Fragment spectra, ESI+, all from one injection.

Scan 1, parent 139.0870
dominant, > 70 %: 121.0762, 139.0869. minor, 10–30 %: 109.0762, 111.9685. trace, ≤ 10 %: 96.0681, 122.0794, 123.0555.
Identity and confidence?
Mass differences fit H2O to 121.0762, CH2O to 109.0762. Likely formula C7H10N2O ([M+H]+, ion C7H11N2O+). Confidence 0.86. Eluted at 0.7 min.
Possible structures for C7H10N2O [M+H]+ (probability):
  0.08 3-(2-methyl-1H-imidazol-5-yl)prop-2-en-1-ol, Cc1ncc(C=CCO)[nH]1
  0.07 3-(5-methyl-1H-imidazol-4-yl)prop-2-en-1-ol, Cc1[nH]cnc1C=CCO
  0.85 not listed

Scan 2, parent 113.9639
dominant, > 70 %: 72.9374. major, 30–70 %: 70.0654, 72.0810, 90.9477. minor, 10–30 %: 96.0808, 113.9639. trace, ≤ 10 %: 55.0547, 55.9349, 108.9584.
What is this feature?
Probably not a sample metabolite as such: iron adduct ion, FeC2H4NO+. A better scan would help confirm this. Confidence 0.95. Eluted at 0.8 min.

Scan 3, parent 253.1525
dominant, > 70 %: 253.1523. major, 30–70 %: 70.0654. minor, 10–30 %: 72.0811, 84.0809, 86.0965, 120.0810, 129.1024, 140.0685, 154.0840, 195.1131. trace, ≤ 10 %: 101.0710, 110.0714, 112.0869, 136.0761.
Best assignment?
Likely formula C11H22N2O3 ([M+Na]+, ion C11H22N2NaO3+). Likely class: Carboxylic acids and derivatives. Confidence 0.88. Eluted at 0.7 min.

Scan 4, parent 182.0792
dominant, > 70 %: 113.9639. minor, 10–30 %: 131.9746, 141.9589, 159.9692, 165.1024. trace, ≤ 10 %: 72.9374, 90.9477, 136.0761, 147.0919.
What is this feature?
No confident formula. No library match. Eluted at 0.9 min.

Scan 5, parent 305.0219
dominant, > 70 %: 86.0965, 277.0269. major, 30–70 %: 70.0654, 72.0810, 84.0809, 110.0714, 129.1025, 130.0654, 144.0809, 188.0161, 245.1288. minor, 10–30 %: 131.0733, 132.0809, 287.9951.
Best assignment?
Probably not a sample metabolite as such: iron adduct ion, FeC12H13N2O4+. A better scan would help confirm this. Confidence 0.68. Eluted at 1.1 min.

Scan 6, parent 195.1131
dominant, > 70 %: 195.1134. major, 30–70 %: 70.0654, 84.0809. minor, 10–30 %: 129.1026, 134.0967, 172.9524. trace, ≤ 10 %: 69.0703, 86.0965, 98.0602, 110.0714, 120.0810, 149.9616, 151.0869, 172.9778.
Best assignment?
Mass differences fit C2H5NO2 to 120.0810. Tentatively O=C1C2CCCN2C(=O)C2CCCN12 or a related isomer (C10H14N2O2, [M+H]+). Likely class: Carboxylic acids and derivatives. Confidence 0.58. Eluted at 0.9 min.
Possible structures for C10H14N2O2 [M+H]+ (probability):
  0.58 O=C1C2CCCN2C(=O)C2CCCN12
  0.42 not listed

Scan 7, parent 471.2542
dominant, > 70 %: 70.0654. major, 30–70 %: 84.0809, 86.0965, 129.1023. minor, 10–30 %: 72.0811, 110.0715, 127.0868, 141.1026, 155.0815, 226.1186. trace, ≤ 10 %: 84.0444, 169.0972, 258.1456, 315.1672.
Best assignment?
Likely formula C20H34N6O7 ([M+H]+, ion C20H35N6O7+). A better scan would help confirm this. Confidence 0.71. Eluted at 1.0 min.

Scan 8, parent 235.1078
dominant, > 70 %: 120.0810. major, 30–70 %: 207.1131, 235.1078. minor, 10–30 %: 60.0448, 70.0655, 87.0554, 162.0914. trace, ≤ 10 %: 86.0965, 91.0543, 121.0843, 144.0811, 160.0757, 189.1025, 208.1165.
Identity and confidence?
Mass differences fit CO to 207.1131. Tentatively CYCLO(-PHE-SER), O=C1NC(Cc2ccccc2)C(=O)NC1CO or a related isomer (C12H14N2O3, [M+H]+). Likely class: Carboxylic acids and derivatives. Confidence 0.62. Eluted at 1.1 min.
Possible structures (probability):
  0.62 CYCLO(-PHE-SER), O=C1NC(Cc2ccccc2)C(=O)NC1CO as [M+H]+
  0.06 Ser-phe, NC(CO)C(=O)NC(Cc1ccccc1)C(=O)O as [M+H-H2O]+
  0.32 not listed

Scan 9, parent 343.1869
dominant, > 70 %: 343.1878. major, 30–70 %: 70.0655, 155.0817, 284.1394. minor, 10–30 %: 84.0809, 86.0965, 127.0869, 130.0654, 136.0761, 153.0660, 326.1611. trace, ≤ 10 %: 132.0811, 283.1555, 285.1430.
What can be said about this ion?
Mass differences fit NH3 to 326.1611. Assigned ions: 284.1394 C16H18N3O2+, 155.0817 C7H11N2O2+, 130.0654 C9H8N+, 70.0655 C4H8N+. Likely formula C17H22N6O2 ([M+H]+, ion C17H23N6O2+). Confidence 0.90. Eluted at 1.1 min.
Possible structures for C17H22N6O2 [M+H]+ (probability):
  0.50 NC(N)=NCCCC1NC(=O)C(Cc2c[nH]c3ccccc23)NC1=O
  0.50 not listed

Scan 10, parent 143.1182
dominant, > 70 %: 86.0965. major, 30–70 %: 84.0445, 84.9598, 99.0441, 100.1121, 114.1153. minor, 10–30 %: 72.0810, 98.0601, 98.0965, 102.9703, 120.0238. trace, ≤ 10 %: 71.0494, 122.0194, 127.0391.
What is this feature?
Mass differences fit HNCO to 100.1121, CH3NO to 98.0965, C2H7N to 98.0601, C3H9N to 84.0445. Tentative composition C7H15N2O+. A better scan would help confirm this. Confidence 0.80. Eluted at 0.6 min.

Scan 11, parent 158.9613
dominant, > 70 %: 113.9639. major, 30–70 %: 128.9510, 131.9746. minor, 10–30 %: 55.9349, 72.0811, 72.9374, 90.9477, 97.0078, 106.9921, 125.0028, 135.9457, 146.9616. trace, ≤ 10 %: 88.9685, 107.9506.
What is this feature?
Reads as inorganic or metal-containing ion. Confidence 0.80. Eluted at 0.7 min.

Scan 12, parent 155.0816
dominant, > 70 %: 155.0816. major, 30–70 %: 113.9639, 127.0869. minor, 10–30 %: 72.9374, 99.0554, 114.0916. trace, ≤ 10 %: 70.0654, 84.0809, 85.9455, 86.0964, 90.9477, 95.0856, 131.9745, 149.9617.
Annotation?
Mass differences fit CO to 127.0869. Likely formula C7H10N2O2 ([M+H]+, ion C7H11N2O2+). Eluted at 1.1 min.

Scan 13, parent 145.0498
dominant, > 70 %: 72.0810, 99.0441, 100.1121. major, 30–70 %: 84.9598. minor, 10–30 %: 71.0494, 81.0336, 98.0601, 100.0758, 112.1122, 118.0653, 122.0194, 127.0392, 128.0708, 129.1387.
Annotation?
Mass differences fit H2O to 127.0392, CH2O2 to 99.0441, CH2O2 + H2O to 81.0336, C2H2O3 to 71.0494. The ion is C6H9O4+. Some main peaks are unassigned, so the spectrum may be mixed. Eluted at 1.1 min.

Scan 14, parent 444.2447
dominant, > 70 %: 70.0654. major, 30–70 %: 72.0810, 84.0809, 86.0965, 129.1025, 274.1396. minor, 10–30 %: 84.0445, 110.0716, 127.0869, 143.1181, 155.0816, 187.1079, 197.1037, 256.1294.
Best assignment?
Likely formula C19H33N5O7 ([M+H]+, ion C19H34N5O7+). A better scan would help confirm this. Confidence 0.93. Eluted at 0.9 min.

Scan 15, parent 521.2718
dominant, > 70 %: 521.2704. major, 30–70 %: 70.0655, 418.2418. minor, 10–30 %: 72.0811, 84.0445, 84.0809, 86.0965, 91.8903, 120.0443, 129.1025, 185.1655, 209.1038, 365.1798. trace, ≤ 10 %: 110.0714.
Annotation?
Tentative composition C22H43KN4NaO6+. This ion alone may not settle the call. Confidence 0.59. Eluted at 1.1 min.

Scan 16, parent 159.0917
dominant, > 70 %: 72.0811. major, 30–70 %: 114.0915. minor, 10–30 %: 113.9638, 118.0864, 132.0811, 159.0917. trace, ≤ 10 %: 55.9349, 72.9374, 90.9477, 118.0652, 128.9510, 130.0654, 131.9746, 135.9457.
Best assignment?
Mass differences fit HCN to 132.0811. Tentative composition C10H11N2+. Eluted at 1.0 min.

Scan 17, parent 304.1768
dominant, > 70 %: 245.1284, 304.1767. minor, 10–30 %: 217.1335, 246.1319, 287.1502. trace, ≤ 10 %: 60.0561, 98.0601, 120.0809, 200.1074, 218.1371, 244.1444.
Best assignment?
Mass differences fit NH3 to 287.1502. Main product ions: 245.1284 C14H17N2O2+, 217.1335 C13H17N2O+. Likely N=C(N)NCCCC1NC(=O)C(Cc2ccccc2)NC1=O or a close isomer (C15H21N5O2, [M+H]+). Likely class: Carboxylic acids and derivatives. Confidence 0.76. Eluted at 0.9 min.
Possible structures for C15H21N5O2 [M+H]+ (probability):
  0.76 N=C(N)NCCCC1NC(=O)C(Cc2ccccc2)NC1=O
  0.24 not listed

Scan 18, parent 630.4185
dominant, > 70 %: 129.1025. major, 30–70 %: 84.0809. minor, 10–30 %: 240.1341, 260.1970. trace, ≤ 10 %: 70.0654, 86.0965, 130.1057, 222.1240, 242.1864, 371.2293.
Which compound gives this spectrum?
Fragment formulas: 129.1025 C6H13N2O+, 84.0809 C5H10N+. Tentatively CC(C)CC(N)C(=O)NC(CCCCN)C(=O)NC(CCC(=O)O)C(=O)NC(CCCCN)C(=O)NC(CC(C)C)C(=O)O or a related isomer (C29H55N7O8, [M+H]+). Confidence 0.52. Eluted at 0.7 min.

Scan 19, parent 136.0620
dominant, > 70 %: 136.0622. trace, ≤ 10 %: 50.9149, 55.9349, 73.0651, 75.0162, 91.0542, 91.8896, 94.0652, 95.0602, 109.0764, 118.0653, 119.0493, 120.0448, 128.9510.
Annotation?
Tentative composition C5H6N5+. Eluted at 0.8 min.

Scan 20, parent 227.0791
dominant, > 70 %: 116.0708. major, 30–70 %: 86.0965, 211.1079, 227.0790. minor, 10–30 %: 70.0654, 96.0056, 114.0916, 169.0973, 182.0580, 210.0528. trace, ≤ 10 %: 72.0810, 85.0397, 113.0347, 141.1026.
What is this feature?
Mass differences fit NH3 to 210.0528, CH3NO to 182.0580. Tentative composition C8H16KN2O3+. This ion alone may not settle the call. Confidence 0.73. Eluted at 1.0 min.

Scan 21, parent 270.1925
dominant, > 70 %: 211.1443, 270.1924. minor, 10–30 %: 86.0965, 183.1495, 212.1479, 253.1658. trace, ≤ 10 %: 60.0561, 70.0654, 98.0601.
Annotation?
Mass differences fit NH3 to 253.1658. Tentatively cyclo(L-Leu-Arg), CC(C)CC1NC(=O)C(CCCNC(=N)N)NC1=O or a related isomer (C12H23N5O2, [M+H]+). Likely class: Carboxylic acids and derivatives. Confidence 0.51. Eluted at 0.7 min.
Possible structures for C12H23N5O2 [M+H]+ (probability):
  0.36 cyclo(L-Leu-Arg), CC(C)CC1NC(=O)C(CCCNC(=N)N)NC1=O
  0.08 CCC(C)C1NC(=O)C(CCCNC(=N)N)NC1=O (in silico)
  0.56 not listed

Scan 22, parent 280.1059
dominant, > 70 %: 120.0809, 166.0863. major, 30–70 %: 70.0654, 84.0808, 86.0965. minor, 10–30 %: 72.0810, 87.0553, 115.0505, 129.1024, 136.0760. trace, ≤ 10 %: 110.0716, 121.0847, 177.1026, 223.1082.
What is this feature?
Low-mass fragments fit 136.0760 C8H10NO+, 129.1024 C6H13N2O+, 120.0809 C8H10N+, 87.0553 C3H7N2O+, 86.0965 C5H12N+, 84.0808 C5H10N+, 72.0810 C4H10N+, 70.0654 C4H8N+. No confident formula. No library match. Eluted at 1.1 min.

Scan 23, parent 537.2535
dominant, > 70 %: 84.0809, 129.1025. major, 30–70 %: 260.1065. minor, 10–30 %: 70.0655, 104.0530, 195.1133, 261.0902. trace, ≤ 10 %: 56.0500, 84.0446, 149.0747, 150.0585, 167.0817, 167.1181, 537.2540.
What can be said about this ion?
Low-mass fragments fit 167.1181 C9H15N2O+, 167.0817 C8H11N2O2+, 129.1025 C6H13N2O+, 84.0809 C5H10N+, 84.0446 C4H6NO+, 70.0655 C4H8N+, 56.0500 C3H6N+. Candidate ion formulas, none certain: C29H37N4O4S+ (94% of fragment height). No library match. Eluted at 0.8 min.

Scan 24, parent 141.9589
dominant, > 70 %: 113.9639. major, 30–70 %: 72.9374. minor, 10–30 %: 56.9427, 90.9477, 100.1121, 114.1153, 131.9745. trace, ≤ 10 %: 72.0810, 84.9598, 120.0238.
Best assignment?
Reads as inorganic or metal-containing ion. Confidence 0.80. Eluted at 0.7 min.

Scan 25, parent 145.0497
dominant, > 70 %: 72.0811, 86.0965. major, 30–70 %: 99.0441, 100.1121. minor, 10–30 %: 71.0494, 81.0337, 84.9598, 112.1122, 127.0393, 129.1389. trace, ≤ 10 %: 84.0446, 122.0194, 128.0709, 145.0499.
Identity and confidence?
Mass differences fit H2O to 127.0393, CH2O2 to 99.0441, CH2O2 + H2O to 81.0337, C2H2O3 to 71.0494. Low-mass fragments fit 127.0393 C6H7O3+, 99.0441 C5H7O2+, 84.0446 C4H6NO+, 81.0337 C5H5O+, 71.0494 C4H7O+. No confident formula. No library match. Eluted at 0.8 min.

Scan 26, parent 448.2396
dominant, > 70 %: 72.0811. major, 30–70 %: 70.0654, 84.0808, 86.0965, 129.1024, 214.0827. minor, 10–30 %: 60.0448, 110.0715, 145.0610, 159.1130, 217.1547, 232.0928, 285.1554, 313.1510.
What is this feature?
Tentative composition C18H34N5O8+. This ion alone may not settle the call. Confidence 0.71. Eluted at 0.9 min.

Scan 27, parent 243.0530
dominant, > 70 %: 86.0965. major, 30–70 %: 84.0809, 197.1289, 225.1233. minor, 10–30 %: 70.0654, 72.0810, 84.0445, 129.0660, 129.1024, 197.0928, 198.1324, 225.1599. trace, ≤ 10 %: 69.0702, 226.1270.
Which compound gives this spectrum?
The ion is C11H12KN2O2+. This ion alone may not settle the call. Eluted at 1.1 min.

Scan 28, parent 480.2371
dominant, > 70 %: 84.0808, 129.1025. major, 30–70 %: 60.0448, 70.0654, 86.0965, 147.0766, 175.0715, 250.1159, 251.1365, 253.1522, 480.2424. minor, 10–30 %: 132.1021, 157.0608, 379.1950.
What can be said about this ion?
Low-mass fragments fit 157.0608 C6H9N2O3+, 147.0766 C5H11N2O3+, 132.1021 C6H14NO2+, 129.1025 C6H13N2O+, 86.0965 C5H12N+, 84.0808 C5H10N+, 70.0654 C4H8N+, 60.0448 C2H6NO+. No confident formula. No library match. Eluted at 0.7 min.

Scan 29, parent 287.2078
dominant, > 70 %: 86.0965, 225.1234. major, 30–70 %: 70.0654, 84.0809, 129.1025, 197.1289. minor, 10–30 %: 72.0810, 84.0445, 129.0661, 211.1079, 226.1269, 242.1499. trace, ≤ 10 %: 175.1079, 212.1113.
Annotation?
Mass differences fit C2H7N to 242.1499. Low-mass fragments fit 129.1025 C6H13N2O+, 129.0661 C5H9N2O2+, 86.0965 C5H12N+, 84.0809 C5H10N+, 84.0445 C4H6NO+, 72.0810 C4H10N+, 70.0654 C4H8N+. Candidate ion formulas, none certain: C13H27N4O3+ (74% of fragment height). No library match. Eluted at 1.1 min.

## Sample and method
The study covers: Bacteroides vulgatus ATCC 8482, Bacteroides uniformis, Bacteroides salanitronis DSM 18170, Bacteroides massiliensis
Acquired on: Q Exactive
Preparation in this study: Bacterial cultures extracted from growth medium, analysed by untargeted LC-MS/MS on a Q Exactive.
Strain: Fusobacterium mortiferum
Material: bacterial culture
Treatment: bile acids added
Time: 72 h
Project: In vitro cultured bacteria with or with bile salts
